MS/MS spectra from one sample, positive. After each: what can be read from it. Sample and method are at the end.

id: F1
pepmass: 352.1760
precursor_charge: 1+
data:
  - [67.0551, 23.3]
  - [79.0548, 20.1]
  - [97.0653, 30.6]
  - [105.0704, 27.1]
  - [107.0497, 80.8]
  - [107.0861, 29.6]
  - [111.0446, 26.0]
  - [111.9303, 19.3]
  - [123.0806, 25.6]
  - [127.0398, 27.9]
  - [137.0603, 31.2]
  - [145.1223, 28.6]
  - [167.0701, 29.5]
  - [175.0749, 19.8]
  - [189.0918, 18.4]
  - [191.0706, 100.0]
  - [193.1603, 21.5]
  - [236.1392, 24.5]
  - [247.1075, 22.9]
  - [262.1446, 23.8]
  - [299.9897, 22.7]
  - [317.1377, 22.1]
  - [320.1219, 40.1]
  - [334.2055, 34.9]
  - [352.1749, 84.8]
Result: Small ions: 127.0398 C6H7O3+, 111.0446 C6H7O2+, 107.0861 C8H11+, 107.0497 C7H7O+, 105.0704 C8H9+, 97.0653 C6H9O+, 79.0548 C6H7+, 67.0551 C5H7+. No formula scored well. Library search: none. Elutes at 9.7 min.

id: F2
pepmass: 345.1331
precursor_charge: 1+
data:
  - [81.0705, 7.1, "C6H9+"]
  - [86.0972, 6.0]
  - [93.0705, 6.2, "C7H9+"]
  - [107.0498, 50.4, "C7H7O+"]
  - [109.0653, 9.4, "C7H9O+"]
  - [137.0602, 63.7, "C8H9O2+"]
  - [138.0633, 6.7]
  - [153.0550, 7.0, "C8H9O3+"]
  - [161.0603, 29.0, "C10H9O2+"]
  - [165.0708, 5.7, "C13H9+"]
  - [167.0706, 15.0, "C9H11O3+"]
  - [188.0474, 6.5]
  - [191.0713, 7.6, "C11H11O3+"]
  - [193.0659, 10.4, "C14H9O+"]
  - [193.0865, 7.9, "C11H13O3+"]
  - [203.0703, 12.2]
  - [207.0812, 7.0, "C15H11O+"]
  - [210.0683, 6.9]
  - [221.0603, 26.6]
  - [225.0918, 21.7, "C15H13O2+"]
  - [235.0760, 11.0, "C16H11O2+"]
  - [238.0630, 8.6]
  - [252.0791, 8.7]
  - [253.0867, 47.2, "C16H13O3+ (C3H8O3 lost)"]
  - [254.0902, 13.5]
  - [267.1024, 25.9, "C17H15O3+ (C2H6O3 lost)"]
  - [270.0893, 6.6]
  - [277.0866, 6.8, "C18H13O3+ (CH8O3 lost)"]
  - [285.1130, 100.0, "C17H17O4+ (C2H4O2 lost)"]
  - [286.1163, 21.4]
  - [291.1958, 9.7]
  - [295.0976, 19.8, "C18H15O4+ (CH6O2 lost)"]
  - [309.1137, 8.1, "C19H17O4+ (2 H2O lost)"]
  - [327.1251, 91.4, "C19H19O5+ (H2O lost)"]
  - [328.1286, 26.9]
  - [345.1341, 91.8, "C19H21O6+ (precursor)"]
Result: C19H21O6+; most likely C19H20O6 as [M+H]+. No structure assigned. Estimated probability 0.75. Elutes at 9.7 min.

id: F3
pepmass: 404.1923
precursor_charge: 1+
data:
  - [69.0342, 8.2, "C4H5O+"]
  - [81.0342, 6.8, "C5H5O+"]
  - [85.0291, 14.1, "C4H5O2+"]
  - [93.0709, 4.6, "C7H9+"]
  - [97.0291, 14.6, "C5H5O2+"]
  - [107.0498, 9.7, "C7H7O+"]
  - [109.0289, 6.2, "C6H5O2+"]
  - [119.0498, 5.4, "C8H7O+"]
  - [121.0654, 16.9, "C8H9O+"]
  - [123.0810, 100.0, "C8H11O+"]
  - [124.0843, 8.0]
  - [127.0394, 13.6, "C6H7O3+"]
  - [137.0602, 50.1, "C8H9O2+"]
  - [139.0757, 8.1, "C8H11O2+"]
  - [145.0497, 7.9, "C6H9O4+"]
  - [167.0708, 36.8, "C9H11O3+"]
  - [181.1226, 11.6, "C11H17O2+"]
  - [199.0762, 8.6, "C13H11O2+"]
  - [225.1491, 27.8, "C13H21O3+"]
  - [226.1526, 3.3]
  - [227.0714, 10.0]
  - [231.0502, 5.9]
  - [242.0945, 99.1, "C15H14O3+•"]
  - [243.0991, 33.5]
  - [249.0612, 5.7, "C9H13O8+"]
  - [251.0823, 3.3]
Result: C18H30NO9+; most likely C18H26O9 as [M+NH4]+. No structure assigned. Estimated probability 0.90. Elutes at 9.8 min.

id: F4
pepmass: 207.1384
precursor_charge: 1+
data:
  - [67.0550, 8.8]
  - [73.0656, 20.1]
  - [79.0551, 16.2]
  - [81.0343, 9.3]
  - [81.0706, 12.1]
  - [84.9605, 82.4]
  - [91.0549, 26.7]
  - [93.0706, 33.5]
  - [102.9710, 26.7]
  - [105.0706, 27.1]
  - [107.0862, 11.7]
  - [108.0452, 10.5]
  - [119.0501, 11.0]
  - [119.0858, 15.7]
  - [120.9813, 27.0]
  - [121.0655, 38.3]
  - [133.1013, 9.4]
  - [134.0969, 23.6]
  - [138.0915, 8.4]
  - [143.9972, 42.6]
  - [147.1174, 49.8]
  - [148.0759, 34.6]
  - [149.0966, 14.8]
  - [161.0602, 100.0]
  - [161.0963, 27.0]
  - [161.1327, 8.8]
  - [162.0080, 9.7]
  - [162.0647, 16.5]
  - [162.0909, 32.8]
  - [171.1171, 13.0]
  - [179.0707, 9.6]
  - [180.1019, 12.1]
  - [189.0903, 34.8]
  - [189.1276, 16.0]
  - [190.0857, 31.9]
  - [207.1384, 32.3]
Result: Composition C13H19O2+; not identified further. Some main peaks are unassigned, so the spectrum may be mixed. Elutes at 9.9 min.

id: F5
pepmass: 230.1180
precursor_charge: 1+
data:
  - [69.0330, 3.1]
  - [97.0277, 4.1]
  - [107.0483, 3.7]
  - [197.0841, 3.6]
  - [212.1075, 100.0, "C14H14NO+ (H2O lost)"]
  - [213.1110, 20.1]
  - [230.1185, 12.7, "C14H16NO2+ (precursor)"]
Result: Ion formula probably C14H16NO2+. The call may need more than this one scan. Estimated probability 0.80. Elutes at 9.5 min.
Possible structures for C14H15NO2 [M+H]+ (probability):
  4-[(2-hydroxy-2-phenylethyl)amino]phenol, Oc1ccc(NCC(O)c2ccccc2)cc1 (13%)
  something else (87%)

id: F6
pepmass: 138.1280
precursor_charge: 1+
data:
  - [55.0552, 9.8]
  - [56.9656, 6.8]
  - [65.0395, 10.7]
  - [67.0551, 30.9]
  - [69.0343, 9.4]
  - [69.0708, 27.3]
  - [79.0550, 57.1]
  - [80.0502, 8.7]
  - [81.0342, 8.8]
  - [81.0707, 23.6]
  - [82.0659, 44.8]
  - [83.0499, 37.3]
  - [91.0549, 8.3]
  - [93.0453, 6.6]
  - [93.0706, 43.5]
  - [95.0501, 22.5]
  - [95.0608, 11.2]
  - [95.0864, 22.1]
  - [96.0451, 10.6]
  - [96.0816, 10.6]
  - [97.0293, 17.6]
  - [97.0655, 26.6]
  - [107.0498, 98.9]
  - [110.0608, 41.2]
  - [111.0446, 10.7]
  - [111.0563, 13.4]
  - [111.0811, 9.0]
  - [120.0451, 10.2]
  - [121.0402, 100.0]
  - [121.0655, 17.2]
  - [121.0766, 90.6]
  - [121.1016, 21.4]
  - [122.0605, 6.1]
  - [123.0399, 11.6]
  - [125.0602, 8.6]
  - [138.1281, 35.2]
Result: Ion formula probably C9H16N+. Some main peaks are unassigned, so the spectrum may be mixed. Elutes at 10.0 min.

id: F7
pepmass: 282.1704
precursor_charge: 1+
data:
  - [67.0549, 4.4, "C5H7+"]
  - [69.0341, 4.9, "C4H5O+"]
  - [69.0708, 8.7, "C5H9+"]
  - [79.0548, 6.0, "C6H7+"]
  - [81.0343, 13.5, "C5H5O+"]
  - [81.0707, 9.4, "C6H9+"]
  - [85.0290, 5.3, "C4H5O2+"]
  - [89.0605, 32.2]
  - [91.0549, 7.7, "C7H7+"]
  - [93.0704, 6.9, "C7H9+"]
  - [95.0497, 6.8, "C6H7O+"]
  - [95.0861, 7.7, "C7H11+"]
  - [97.0291, 4.2, "C5H5O2+"]
  - [99.0446, 5.5, "C5H7O2+"]
  - [105.0705, 4.4, "C8H9+"]
  - [107.0497, 5.9, "C7H7O+"]
  - [107.0860, 7.2, "C8H11+"]
  - [109.0290, 5.9, "C6H5O2+"]
  - [114.9619, 43.2]
  - [121.0290, 100.0, "C7H5O2+"]
  - [125.0963, 8.0, "C8H13O+"]
  - [127.0391, 4.2, "C6H7O3+"]
  - [131.0858, 4.6, "C10H11+"]
  - [133.0863, 13.8]
  - [135.0810, 5.1, "C9H11O+"]
  - [139.0392, 7.6, "C7H7O3+"]
  - [171.0247, 12.9]
  - [176.0711, 6.7]
  - [209.0813, 4.6, "C11H13O4+ (C4H11N lost)"]
  - [218.1543, 20.1, "C14H20NO+ (CH2O2 + H2O lost)"]
  - [219.1573, 4.2]
  - [246.1517, 5.1]
  - [247.1700, 5.0]
  - [264.1608, 6.3, "C15H22NO3+ (H2O lost)"]
  - [265.0717, 15.2]
  - [282.1702, 19.5, "C15H24NO4+ (precursor)"]
Result: C15H24NO4+; most likely C15H23NO4 as [M+H]+. No structure assigned. Estimated probability 0.73. Elutes at 9.7 min.
Possible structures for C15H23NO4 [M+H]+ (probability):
  Cycloheximide, CC1CC(C)C(=O)C(C(O)CC2CC(=O)NC(=O)C2)C1 (6%)
  Myxofacycline C, CC(C)CCCCC(=O)c1cc(CCCC(=O)O)no1 (4%)
  something else (90%)

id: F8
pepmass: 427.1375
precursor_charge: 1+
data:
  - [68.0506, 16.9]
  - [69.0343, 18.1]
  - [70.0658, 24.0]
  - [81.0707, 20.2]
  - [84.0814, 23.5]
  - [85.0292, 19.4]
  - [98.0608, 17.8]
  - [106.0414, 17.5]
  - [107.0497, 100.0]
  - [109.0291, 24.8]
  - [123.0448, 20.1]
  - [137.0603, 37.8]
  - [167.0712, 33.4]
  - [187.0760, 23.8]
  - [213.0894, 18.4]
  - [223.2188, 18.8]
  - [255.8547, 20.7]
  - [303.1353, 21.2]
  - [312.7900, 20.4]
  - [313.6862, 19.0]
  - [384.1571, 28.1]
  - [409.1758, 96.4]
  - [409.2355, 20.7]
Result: Small ions: 123.0448 C7H7O2+, 109.0291 C6H5O2+, 107.0497 C7H7O+, 98.0608 C5H8NO+, 85.0292 C4H5O2+, 84.0814 C5H10N+, 81.0707 C6H9+, 70.0658 C4H8N+, 69.0343 C4H5O+. Often a marker: 84.0814 (lysine or pipecolate immonium), 70.0658 (proline immonium); isomers are possible. No formula scored well. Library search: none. Elutes at 10.0 min.

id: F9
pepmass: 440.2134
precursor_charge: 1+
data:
  - [70.0661, 16.9]
  - [84.0816, 3.1]
  - [86.0972, 10.7]
  - [107.0499, 4.3, "C7H7O+"]
  - [137.0602, 6.8, "C8H9O2+"]
  - [139.0763, 6.5, "C8H11O2+"]
  - [167.0709, 34.9, "C9H11O3+"]
  - [197.0816, 100.0, "C10H13O4+"]
  - [198.0850, 7.8]
  - [203.0537, 3.9]
  - [230.1595, 7.6]
  - [279.1582, 7.3]
  - [287.0393, 7.1]
  - [289.0550, 9.1]
Result: C18H34NO11+; most likely C18H30O11 as [M+NH4]+. No structure assigned. Estimated probability 0.80. Elutes at 9.7 min.

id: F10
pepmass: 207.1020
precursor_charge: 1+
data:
  - [69.0344, 8.3, "C4H5O+"]
  - [73.0656, 20.8, "C4H9O+"]
  - [84.9605, 43.1]
  - [91.0550, 15.8, "C7H7+"]
  - [93.0707, 14.9, "C7H9+"]
  - [95.0500, 9.1, "C6H7O+"]
  - [95.0863, 9.2, "C7H11+"]
  - [102.9709, 15.2]
  - [105.0705, 87.5, "C8H9+"]
  - [107.0498, 12.0, "C7H7O+"]
  - [107.0861, 13.3, "C8H11+"]
  - [108.0528, 13.0]
  - [109.0654, 33.8, "C7H9O+ (C5H6O2 lost)"]
  - [119.0862, 15.2, "C9H11+ (C3H4O3 lost)"]
  - [120.9812, 9.6]
  - [121.0654, 100.0, "C8H9O+ (C4H6O2 lost)"]
  - [121.1016, 9.1, "C9H13+ (C3H2O3 lost)"]
  - [122.0970, 27.6]
  - [123.0809, 17.3, "C8H11O+ (C4H4O2 lost)"]
  - [131.0861, 9.8, "C10H11+ (C2H4O3 lost)"]
  - [133.0654, 9.9, "C9H9O+ (C3H6O2 lost)"]
  - [138.0916, 19.5]
  - [143.9971, 17.2]
  - [147.0812, 11.2, "C10H11O+ (C2H4O2 lost)"]
  - [147.1172, 20.6]
  - [149.0966, 30.6, "C10H13O+ (C2H2O2 lost)"]
  - [151.0758, 36.3, "C9H11O2+ (C3H4O lost)"]
  - [161.0600, 27.5, "C10H9O2+ (C2H6O lost)"]
  - [161.1330, 12.7]
  - [171.1173, 12.8]
  - [176.0837, 85.0, "C11H12O2+•"]
  - [177.0884, 12.1]
  - [189.1280, 29.3]
  - [190.0866, 17.1]
  - [190.1226, 33.0]
  - [207.0985, 34.0]
Result: C12H15O3+; most likely C12H14O3 as [M+H]+. No structure assigned. Estimated probability 0.88. Elutes at 9.5 min.
Possible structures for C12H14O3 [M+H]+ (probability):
  Ethyl methylphenylglycidate, CCOC(=O)C1OC1(C)c1ccccc1 (46%)
  5,8-dimethoxy-3,4-dihydro-1H-naphthalen-2-one, COc1ccc(OC)c2c1CCC(=O)C2 (4%)
  something else (50%)

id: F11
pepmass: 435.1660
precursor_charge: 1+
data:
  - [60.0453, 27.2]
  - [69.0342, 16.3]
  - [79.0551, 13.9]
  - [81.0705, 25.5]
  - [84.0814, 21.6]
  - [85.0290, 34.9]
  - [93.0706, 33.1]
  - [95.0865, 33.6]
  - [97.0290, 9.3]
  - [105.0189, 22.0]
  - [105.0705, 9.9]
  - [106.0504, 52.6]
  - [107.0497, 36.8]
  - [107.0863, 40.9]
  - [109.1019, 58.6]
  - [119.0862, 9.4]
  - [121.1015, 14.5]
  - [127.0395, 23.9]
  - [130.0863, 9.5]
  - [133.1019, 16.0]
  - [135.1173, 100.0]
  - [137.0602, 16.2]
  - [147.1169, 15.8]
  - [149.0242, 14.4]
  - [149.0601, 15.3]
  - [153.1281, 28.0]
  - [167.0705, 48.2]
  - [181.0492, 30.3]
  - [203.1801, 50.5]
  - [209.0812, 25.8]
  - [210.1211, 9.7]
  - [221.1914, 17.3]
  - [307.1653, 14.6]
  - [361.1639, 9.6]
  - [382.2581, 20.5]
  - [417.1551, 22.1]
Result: Small ions: 153.1281 C10H17O+, 135.1173 C10H15+, 133.1019 C10H13+, 127.0395 C6H7O3+, 121.1015 C9H13+, 119.0862 C9H11+, 109.1019 C8H13+, 107.0863 C8H11+, 107.0497 C7H7O+, 106.0504 C3H8NO3+, 105.0705 C8H9+, 105.0189 C3H5O4+, 97.0290 C5H5O2+, 95.0865 C7H11+, 93.0706 C7H9+, 85.0290 C4H5O2+, 84.0814 C5H10N+, 81.0705 C6H9+, 79.0551 C6H7+, 69.0342 C4H5O+. Often a marker: 84.0814 (lysine or pipecolate immonium); isomers are possible. No formula scored well. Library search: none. Elutes at 10.0 min.

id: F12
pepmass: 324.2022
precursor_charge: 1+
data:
  - [67.0550, 3.3]
  - [70.0659, 5.1, "C4H8N+"]
  - [71.0863, 21.1, "C5H11+"]
  - [81.0344, 3.1]
  - [81.0706, 6.7, "C6H9+"]
  - [83.0499, 6.6, "C5H7O+"]
  - [85.0292, 22.3, "C4H5O2+"]
  - [93.0706, 3.3]
  - [95.0864, 3.1]
  - [97.0293, 3.0]
  - [99.0811, 37.9, "C6H11O+"]
  - [107.0498, 52.1, "C7H7O+"]
  - [109.0652, 3.5]
  - [121.1013, 5.2, "C9H13+"]
  - [127.0395, 9.5, "C6H7O3+"]
  - [127.0757, 8.4, "C7H11O2+"]
  - [127.1123, 34.6, "C8H15O+"]
  - [137.0600, 6.2, "C8H9O2+"]
  - [144.0812, 10.8, "C10H10N+"]
  - [145.0499, 9.9, "C6H9O4+"]
  - [145.1228, 100.0, "C8H17O2+"]
  - [146.1259, 9.1]
  - [158.0969, 7.9, "C11H12N+"]
  - [160.0762, 7.9, "C10H10NO+"]
  - [163.0603, 7.5, "C6H11O5+"]
  - [186.0316, 3.2]
  - [202.0868, 44.5]
  - [219.1137, 18.9]
  - [237.0917, 3.2]
  - [248.1078, 24.6]
  - [289.1807, 5.5]
  - [292.0738, 3.4]
  - [293.0804, 6.3]
  - [307.0968, 8.8]
  - [307.1921, 7.8]
  - [308.1289, 47.6]
Result: Ion formula probably C14H30NO7+. Another ion of the same compound would help confirm this. Estimated probability 0.54. Elutes at 9.7 min.

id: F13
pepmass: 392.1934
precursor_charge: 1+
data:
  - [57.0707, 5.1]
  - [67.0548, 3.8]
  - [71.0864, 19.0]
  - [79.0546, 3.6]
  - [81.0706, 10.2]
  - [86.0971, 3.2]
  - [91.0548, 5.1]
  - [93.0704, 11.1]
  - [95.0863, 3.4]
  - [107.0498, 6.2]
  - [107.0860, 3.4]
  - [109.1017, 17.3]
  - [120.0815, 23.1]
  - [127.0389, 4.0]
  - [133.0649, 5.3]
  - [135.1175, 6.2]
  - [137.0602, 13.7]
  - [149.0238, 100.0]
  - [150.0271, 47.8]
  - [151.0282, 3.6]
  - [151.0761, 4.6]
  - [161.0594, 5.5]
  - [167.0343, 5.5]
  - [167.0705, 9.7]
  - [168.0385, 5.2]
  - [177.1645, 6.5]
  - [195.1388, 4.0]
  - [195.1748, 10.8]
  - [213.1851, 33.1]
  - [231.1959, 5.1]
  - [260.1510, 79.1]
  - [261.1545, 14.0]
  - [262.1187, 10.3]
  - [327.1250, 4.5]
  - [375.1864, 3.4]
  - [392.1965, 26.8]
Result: Mass differences fit C5H8O4 to 260.1510. Small ions: 135.1175 C10H15+, 120.0815 C8H10N+, 109.1017 C8H13+, 107.0498 C7H7O+, 93.0704 C7H9+, 91.0548 C7H7+, 81.0706 C6H9+, 71.0864 C5H11+, 57.0707 C4H9+. Often a marker: 120.0815 (phenylalanine immonium); isomers are possible. No formula scored well. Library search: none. Elutes at 9.8 min.

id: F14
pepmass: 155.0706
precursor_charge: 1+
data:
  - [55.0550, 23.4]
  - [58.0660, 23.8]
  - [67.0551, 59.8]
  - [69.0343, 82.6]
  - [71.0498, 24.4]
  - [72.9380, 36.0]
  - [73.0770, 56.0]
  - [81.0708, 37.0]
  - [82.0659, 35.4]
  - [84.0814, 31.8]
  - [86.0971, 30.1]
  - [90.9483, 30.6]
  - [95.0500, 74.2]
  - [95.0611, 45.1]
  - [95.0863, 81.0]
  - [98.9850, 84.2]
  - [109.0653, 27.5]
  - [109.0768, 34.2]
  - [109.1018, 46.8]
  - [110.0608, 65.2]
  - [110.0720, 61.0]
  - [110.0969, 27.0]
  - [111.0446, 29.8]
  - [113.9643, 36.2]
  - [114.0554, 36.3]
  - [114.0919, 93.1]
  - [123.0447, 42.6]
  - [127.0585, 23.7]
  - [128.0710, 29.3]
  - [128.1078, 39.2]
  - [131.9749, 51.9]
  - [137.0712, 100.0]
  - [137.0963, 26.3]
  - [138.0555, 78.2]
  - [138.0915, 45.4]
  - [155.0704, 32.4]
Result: Mass differences fit CH4O to 123.0447, CH2O2 to 109.0653, C2H4O2 to 95.0500, C2H2O3 to 81.0708. Small ions: 123.0447 C7H7O2+, 114.0554 C5H8NO2+, 111.0446 C6H7O2+, 110.0720 C5H8N3+, 110.0608 C6H8NO+, 109.0768 C6H9N2+, 109.0653 C7H9O+, 95.0863 C7H11+, 95.0611 C5H7N2+, 95.0500 C6H7O+, 82.0659 C5H8N+, 81.0708 C6H9+, 71.0498 C4H7O+, 69.0343 C4H5O+, 67.0551 C5H7+, 55.0550 C4H7+. Often a marker: 110.0720 (histidine immonium); isomers are possible. No formula scored well. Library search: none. Elutes at 10.2 min.

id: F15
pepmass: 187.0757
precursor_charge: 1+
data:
  - [69.0343, 47.7, "C4H5O+"]
  - [71.0498, 9.6, "C4H7O+"]
  - [72.0815, 7.3]
  - [80.0503, 19.0]
  - [81.0343, 100.0, "C5H5O+"]
  - [81.0706, 10.9]
  - [83.0134, 9.0, "C4H3O2+"]
  - [83.0863, 14.5]
  - [85.0292, 73.5, "C4H5O2+"]
  - [88.0223, 44.8]
  - [90.0919, 8.2]
  - [91.0547, 6.5, "C7H7+ (C5H4O2 lost)"]
  - [95.0498, 6.8, "C6H7O+ (C6H4O lost)"]
  - [97.0293, 11.7, "C5H5O2+ (C7H6 lost)"]
  - [99.0448, 17.4, "C5H7O2+ (C7H4 lost)"]
  - [100.0761, 8.9]
  - [109.0289, 20.5, "C6H5O2+ (C6H6 lost)"]
  - [109.0765, 9.2]
  - [110.0605, 8.6]
  - [118.0655, 8.2]
  - [123.0808, 7.0]
  - [127.0395, 34.5]
  - [128.0712, 22.0]
  - [129.0702, 7.0, "C10H9+ (C2H2O2 lost)"]
  - [131.0858, 6.7, "C10H11+ (C2O2 lost)"]
  - [141.1273, 7.2]
  - [142.0866, 10.7]
  - [144.0808, 9.3]
  - [146.0605, 20.6]
  - [146.0815, 7.4]
  - [159.0807, 21.8, "C11H11O+ (CO lost)"]
  - [160.0750, 11.0]
  - [169.0973, 9.8]
  - [170.0601, 7.4]
  - [170.0818, 21.4]
  - [187.0759, 23.9, "C12H11O2+ (precursor)"]
Result: Ion formula probably C12H11O2+. Estimated probability 0.79. Elutes at 9.6 min.

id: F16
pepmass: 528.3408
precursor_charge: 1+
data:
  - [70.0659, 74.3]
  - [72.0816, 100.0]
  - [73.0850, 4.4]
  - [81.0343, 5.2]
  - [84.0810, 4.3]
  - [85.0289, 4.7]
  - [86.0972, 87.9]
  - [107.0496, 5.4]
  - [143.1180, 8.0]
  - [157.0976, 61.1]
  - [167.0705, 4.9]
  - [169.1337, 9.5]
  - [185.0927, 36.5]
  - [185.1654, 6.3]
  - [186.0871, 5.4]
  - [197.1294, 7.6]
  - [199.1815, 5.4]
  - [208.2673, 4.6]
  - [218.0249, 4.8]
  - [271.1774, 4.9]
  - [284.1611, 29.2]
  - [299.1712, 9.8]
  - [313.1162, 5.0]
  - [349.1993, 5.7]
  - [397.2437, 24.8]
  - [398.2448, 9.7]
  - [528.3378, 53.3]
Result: Small ions: 157.0976 C7H13N2O2+, 107.0496 C7H7O+, 86.0972 C5H12N+, 81.0343 C5H5O+, 72.0816 C4H10N+, 70.0659 C4H8N+. Often a marker: 86.0972 (leucine or isoleucine immonium), 70.0659 (proline immonium); isomers are possible. No formula scored well. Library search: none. Elutes at 10.2 min.

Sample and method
Species: Cyrtopodium glutiniferum
Instrument: Q Exactive Plus
Preparation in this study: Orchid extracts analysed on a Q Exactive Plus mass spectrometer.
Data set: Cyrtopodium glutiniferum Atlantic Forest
